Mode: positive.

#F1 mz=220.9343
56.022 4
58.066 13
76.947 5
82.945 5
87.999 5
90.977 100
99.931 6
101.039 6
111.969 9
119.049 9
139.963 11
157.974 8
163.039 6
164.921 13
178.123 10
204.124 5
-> Likely inorganic or metal-containing ion. Estimated probability 0.80. tR 3.1 min.

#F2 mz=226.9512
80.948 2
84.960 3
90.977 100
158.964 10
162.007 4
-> Likely inorganic or metal-containing ion. Estimated probability 0.80. tR 3.1 min.

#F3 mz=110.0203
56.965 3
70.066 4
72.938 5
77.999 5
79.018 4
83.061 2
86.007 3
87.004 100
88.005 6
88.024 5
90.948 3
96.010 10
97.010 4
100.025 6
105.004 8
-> Probably not a sample metabolite as such: magnesium adduct ion, MgC2H4N3O+. Estimated probability 0.91. tR 3.1 min.

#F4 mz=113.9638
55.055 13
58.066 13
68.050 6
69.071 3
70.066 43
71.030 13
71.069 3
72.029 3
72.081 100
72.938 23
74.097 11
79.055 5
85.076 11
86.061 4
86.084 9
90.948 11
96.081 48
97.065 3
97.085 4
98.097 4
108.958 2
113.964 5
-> No formula scored well. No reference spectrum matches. tR 3.0 min.

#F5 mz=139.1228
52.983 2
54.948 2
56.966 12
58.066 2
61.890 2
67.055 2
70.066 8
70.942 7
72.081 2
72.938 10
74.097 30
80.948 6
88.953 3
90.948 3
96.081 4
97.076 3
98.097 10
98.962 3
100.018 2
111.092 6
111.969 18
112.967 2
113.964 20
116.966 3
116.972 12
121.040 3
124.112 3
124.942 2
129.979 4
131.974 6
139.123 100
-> Best ion formula, uncertain: C8H15N2+. This spectrum alone may not be enough to confirm it. tR 3.0 min.

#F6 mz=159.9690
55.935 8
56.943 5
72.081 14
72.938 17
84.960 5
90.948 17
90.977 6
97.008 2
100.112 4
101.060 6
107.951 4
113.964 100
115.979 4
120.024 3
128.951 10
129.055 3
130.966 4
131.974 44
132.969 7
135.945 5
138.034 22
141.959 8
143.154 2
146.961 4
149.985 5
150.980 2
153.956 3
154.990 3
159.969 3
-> Likely inorganic or metal-containing ion. Estimated probability 0.80. tR 3.0 min.

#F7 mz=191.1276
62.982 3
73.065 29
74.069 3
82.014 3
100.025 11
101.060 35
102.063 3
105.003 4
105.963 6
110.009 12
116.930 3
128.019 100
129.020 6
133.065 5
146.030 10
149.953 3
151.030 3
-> Ion C9H19O4+, likely [M+H]+ of C9H18O4; structure open. Some main peaks are unassigned, so the spectrum may be mixed. tR 3.1 min.

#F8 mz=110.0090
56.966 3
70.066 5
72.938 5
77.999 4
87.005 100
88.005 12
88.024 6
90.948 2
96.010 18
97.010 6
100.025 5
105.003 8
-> Probably not a sample metabolite as such: magnesium adduct ion, MgC3H4NO2+. Estimated probability 0.94. tR 2.9 min.

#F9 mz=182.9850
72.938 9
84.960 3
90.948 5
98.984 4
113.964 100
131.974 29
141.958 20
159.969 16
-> Likely inorganic or metal-containing ion. Estimated probability 0.80. tR 3.1 min.

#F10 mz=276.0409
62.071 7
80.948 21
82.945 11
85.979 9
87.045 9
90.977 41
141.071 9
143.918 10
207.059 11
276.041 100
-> Composition C10H11N3NaO3S+; not identified further. This ion alone may not settle the call. tR 2.9 min.

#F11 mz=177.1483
55.935 7
59.050 100 C3H7O+
60.053 3
63.997 3
88.022 17
119.049 6
128.951 17
131.974 13
135.946 5
146.961 8
155.975 4
-> Best ion formula, uncertain: C9H21O3+. Class: Organooxygen compounds. Estimated probability 0.85. tR 3.0 min.

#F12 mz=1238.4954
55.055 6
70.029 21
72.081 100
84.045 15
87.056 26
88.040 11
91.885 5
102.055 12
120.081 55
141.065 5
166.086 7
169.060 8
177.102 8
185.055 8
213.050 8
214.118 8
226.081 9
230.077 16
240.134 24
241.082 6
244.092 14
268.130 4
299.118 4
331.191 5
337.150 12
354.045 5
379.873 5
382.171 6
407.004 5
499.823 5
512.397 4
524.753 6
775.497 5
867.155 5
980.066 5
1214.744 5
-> By mass alone: 169.060 C7H9N2O3+, 120.081 C8H10N+, 102.055 C4H8NO2+, 88.040 C3H6NO2+, 87.056 C3H7N2O+, 84.045 C4H6NO+, 70.029 C3H4NO+. Often a marker: 120.081 (phenylalanine immonium); isomers are possible. No formula scored well. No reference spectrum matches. tR 3.1 min.

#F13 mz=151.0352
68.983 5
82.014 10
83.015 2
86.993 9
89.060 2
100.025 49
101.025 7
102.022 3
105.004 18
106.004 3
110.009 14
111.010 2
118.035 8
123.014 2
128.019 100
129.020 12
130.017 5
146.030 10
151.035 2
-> Probably not a sample metabolite as such: magnesium adduct ion, MgC5H7N2O2+. Estimated probability 0.79. tR 3.1 min.

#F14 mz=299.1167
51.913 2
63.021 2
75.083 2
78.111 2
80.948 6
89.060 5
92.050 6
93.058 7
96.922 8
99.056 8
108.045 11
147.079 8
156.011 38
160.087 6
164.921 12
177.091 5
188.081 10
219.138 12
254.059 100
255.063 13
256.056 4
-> Losses from the precursor: C2H7N to 254.059. By mass alone: 160.087 C9H10N3+, 108.045 C6H6NO+, 99.056 C4H7N2O+, 92.050 C6H6N+. Tentative formulas, best first: C12H19N4O3S+ (65% of fragment height). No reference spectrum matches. tR 2.9 min.

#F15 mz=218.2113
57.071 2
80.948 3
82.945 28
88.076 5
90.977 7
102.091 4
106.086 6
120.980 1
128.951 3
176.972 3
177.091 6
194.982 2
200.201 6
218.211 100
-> Composition C12H28NO2+; not identified further. tR 3.1 min.

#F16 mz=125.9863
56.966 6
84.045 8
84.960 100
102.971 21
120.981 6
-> Probably not a sample metabolite as such: calcium adduct ion, CaC3H4NO2+. Estimated probability 0.65. tR 3.1 min.

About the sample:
Species: Homo sapiens
Acquired on: Q Exactive
This injection: material: blood plasma
Study: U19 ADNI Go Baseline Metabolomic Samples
